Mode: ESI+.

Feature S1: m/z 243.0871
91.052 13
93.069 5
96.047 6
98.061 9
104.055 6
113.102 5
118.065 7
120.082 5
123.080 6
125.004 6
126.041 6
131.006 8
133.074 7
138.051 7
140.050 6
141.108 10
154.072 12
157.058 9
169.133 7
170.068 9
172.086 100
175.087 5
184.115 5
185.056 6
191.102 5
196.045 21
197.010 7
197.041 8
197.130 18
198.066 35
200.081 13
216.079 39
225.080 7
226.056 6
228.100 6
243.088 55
The ion is C12H11N4O2+. It comes off at 3.0 min.

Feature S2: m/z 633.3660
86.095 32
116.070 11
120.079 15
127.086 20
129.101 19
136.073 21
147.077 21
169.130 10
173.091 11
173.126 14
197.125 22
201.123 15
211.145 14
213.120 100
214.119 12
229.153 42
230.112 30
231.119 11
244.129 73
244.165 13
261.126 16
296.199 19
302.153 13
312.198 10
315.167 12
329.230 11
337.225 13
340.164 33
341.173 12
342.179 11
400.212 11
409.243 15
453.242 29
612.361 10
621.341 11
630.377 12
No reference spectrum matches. No confident formula. Small ions: 173.091 C7H13N2O3+, 116.070 C5H10NO2+. It comes off at 3.0 min.

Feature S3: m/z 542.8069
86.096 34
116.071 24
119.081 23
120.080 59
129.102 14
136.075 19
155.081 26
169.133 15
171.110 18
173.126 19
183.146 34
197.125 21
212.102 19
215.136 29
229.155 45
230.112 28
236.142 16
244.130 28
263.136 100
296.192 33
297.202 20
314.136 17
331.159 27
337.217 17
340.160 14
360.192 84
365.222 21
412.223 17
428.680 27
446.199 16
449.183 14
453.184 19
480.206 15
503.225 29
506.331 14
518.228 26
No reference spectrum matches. No confident formula. Small ions: 119.081 C4H11N2O2+, 116.071 C5H10NO2+, 86.096 C5H12N+. Commonly read as 86.096 (leucine or isoleucine immonium), though other structures fit. It comes off at 3.0 min.

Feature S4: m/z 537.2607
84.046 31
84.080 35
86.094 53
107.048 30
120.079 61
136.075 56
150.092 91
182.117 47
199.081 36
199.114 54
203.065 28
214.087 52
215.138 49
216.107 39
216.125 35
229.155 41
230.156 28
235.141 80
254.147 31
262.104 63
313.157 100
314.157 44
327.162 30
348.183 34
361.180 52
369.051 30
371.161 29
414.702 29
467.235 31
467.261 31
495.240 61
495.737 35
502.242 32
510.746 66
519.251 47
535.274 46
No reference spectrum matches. No confident formula. Precursor loses H2O to 519.251. Small ions: 150.092 C9H12NO+, 84.080 C5H10N+. Commonly read as 84.080 (lysine or pipecolate immonium), though other structures fit. It comes off at 3.0 min.

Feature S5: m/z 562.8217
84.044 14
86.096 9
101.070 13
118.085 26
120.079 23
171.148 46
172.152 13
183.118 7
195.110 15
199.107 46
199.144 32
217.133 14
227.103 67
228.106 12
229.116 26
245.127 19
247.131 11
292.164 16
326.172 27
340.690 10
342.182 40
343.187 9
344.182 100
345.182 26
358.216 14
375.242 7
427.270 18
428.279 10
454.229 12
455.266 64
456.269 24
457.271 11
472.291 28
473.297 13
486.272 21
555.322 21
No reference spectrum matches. No confident formula. Small ions: 86.096 C5H12N+, 84.044 C4H6NO+. It comes off at 3.1 min.

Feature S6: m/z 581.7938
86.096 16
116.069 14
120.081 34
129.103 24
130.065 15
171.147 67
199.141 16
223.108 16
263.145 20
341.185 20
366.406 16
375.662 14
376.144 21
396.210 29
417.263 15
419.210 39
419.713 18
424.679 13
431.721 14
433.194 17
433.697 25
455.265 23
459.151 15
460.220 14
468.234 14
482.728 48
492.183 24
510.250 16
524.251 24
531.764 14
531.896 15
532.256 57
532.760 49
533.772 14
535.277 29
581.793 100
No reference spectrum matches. No confident formula. Small ions: 130.065 C9H8N+, 120.081 C8H10N+, 86.096 C5H12N+. Commonly read as 130.065 (indole methylene), 120.081 (phenylalanine immonium), 86.096 (leucine or isoleucine immonium), though other structures fit. It comes off at 3.1 min.

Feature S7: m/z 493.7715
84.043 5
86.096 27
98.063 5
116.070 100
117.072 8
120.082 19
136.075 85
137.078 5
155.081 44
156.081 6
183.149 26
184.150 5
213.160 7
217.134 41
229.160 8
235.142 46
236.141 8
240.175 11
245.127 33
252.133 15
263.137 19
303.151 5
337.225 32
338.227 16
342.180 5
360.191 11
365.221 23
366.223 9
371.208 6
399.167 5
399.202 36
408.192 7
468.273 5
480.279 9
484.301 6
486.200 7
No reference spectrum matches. No confident formula. Small ions: 156.081 C11H10N+, 116.070 C5H10NO2+, 86.096 C5H12N+. Commonly read as 86.096 (leucine or isoleucine immonium), though other structures fit. It comes off at 3.1 min.

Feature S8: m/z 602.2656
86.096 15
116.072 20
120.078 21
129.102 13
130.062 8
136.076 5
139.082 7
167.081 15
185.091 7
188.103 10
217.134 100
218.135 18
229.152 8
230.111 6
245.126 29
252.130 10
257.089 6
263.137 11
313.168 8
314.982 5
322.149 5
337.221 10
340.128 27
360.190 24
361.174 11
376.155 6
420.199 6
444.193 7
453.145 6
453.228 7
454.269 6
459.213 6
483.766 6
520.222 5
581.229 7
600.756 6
C29H40N5O7S+; most likely C29H39N5O7S as [M+H]+. No structure assigned. This scan alone may not settle the call. It comes off at 3.2 min.
Candidates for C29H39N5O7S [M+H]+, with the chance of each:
CSCCC(NC(=O)C1CCC(=O)N1)C(=O)N1CCCC1C(=O)NC(Cc1ccccc1)C(=O)N1CCCC1C(=O)O (in silico) (0.18)
other (0.82)
Peaks:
420.199 C26H30NO2S+
252.130 C7H18N5O5+
217.134 C13H17N2O+
188.103 C7H14N3O3+
167.081 C8H11N2O2+
136.076 C8H10NO+
86.096 C5H12N+

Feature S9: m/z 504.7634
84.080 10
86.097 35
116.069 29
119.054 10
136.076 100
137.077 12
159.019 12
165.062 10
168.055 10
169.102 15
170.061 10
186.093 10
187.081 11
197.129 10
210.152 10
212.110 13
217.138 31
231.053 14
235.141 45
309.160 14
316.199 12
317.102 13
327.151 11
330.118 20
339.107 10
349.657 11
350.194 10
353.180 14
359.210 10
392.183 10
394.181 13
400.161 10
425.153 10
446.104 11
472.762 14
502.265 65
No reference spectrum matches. No confident formula. Small ions: 168.055 C10H6N3+, 136.076 C8H10NO+, 86.097 C5H12N+, 84.080 C5H10N+. Commonly read as 136.076 (tyrosine immonium), 86.097 (leucine or isoleucine immonium), though other structures fit. It comes off at 3.2 min.

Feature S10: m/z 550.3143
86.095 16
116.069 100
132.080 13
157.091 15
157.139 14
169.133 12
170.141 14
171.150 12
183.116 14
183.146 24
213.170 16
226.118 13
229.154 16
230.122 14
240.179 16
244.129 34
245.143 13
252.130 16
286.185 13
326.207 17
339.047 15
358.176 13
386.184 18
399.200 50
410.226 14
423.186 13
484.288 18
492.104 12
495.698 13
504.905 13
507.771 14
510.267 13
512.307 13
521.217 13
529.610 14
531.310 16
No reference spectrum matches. No confident formula. Small ions: 171.150 C9H19N2O+, 132.080 C9H10N+. It comes off at 3.3 min.

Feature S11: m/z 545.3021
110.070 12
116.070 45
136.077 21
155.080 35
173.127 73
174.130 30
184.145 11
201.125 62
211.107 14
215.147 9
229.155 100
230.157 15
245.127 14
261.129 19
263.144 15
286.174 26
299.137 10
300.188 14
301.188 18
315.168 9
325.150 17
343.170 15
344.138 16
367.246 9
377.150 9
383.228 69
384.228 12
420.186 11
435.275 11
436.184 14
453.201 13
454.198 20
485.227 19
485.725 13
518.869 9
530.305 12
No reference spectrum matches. No confident formula. Small ions: 116.070 C5H10NO2+. It comes off at 3.4 min.

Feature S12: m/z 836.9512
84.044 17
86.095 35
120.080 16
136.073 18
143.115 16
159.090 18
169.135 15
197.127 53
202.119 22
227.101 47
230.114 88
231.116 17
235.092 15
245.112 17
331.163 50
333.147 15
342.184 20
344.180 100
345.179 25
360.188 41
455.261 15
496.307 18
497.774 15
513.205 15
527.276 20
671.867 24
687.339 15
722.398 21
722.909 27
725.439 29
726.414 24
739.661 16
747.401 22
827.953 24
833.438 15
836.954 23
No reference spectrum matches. No confident formula. Small ions: 120.080 C8H10N+, 84.044 C4H6NO+. Commonly read as 120.080 (phenylalanine immonium), 84.044 (glutamate or glutamine fragment), though other structures fit. It comes off at 3.4 min.

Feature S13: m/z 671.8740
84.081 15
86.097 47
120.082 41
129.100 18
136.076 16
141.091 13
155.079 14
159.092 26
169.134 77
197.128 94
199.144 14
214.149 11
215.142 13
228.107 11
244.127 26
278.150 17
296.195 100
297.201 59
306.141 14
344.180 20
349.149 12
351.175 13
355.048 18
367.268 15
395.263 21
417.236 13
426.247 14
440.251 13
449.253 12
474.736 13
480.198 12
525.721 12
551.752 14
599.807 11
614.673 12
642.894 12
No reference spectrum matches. No confident formula. Small ions: 169.134 C9H17N2O+, 141.091 C8H13O2+, 136.076 C8H10NO+, 120.082 C8H10N+, 86.097 C5H12N+, 84.081 C5H10N+. Commonly read as 136.076 (tyrosine immonium), 120.082 (phenylalanine immonium), 86.097 (leucine or isoleucine immonium), though other structures fit. It comes off at 3.4 min.

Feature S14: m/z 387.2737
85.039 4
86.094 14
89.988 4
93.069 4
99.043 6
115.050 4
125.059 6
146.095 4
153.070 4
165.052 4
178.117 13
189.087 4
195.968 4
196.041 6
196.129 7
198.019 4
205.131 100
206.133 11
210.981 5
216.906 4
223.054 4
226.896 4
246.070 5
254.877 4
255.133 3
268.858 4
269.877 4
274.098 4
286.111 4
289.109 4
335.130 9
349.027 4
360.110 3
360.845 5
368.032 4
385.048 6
Best ion formula, uncertain: C20H36N4NaO2+. This scan alone may not settle the call. It comes off at 3.4 min.
Peaks:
205.131 C10H18N2NaO+
146.095 C8H13NNa+
125.059 C7H9O2+
115.050 C4H7N2O2+
99.043 C5H7O2+
93.069 C7H9+

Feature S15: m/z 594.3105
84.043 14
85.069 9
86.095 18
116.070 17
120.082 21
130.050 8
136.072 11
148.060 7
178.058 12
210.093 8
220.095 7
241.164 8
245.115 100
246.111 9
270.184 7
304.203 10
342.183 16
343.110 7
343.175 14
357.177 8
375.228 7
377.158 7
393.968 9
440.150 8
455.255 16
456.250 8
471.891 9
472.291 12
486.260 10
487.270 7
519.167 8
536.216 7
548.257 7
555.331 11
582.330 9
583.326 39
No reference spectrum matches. No confident formula. Small ions: 130.050 C5H8NO3+, 120.082 C8H10N+, 116.070 C5H10NO2+. Commonly read as 120.082 (phenylalanine immonium), though other structures fit. It comes off at 3.4 min.

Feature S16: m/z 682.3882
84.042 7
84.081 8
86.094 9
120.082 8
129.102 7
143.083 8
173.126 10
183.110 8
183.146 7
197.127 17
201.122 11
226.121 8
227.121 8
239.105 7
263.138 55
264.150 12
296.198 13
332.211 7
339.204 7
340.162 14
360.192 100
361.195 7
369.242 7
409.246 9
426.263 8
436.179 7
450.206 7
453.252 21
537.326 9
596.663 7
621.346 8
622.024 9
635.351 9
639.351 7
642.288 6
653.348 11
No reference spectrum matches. No confident formula. Small ions: 120.082 C8H10N+, 84.081 C5H10N+. It comes off at 3.5 min.

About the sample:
Sample origin: Cutibacterium acnes
Acquired on: maXis
Study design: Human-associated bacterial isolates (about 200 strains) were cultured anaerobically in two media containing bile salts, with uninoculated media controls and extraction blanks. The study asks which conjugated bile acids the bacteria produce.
Time: 72 h anaerobic incubation
Method: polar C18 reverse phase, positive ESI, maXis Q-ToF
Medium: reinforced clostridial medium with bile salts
Strain: Propionibacterium acnes HL053PA1
Extract: methanol
Material: bacterial culture
Title: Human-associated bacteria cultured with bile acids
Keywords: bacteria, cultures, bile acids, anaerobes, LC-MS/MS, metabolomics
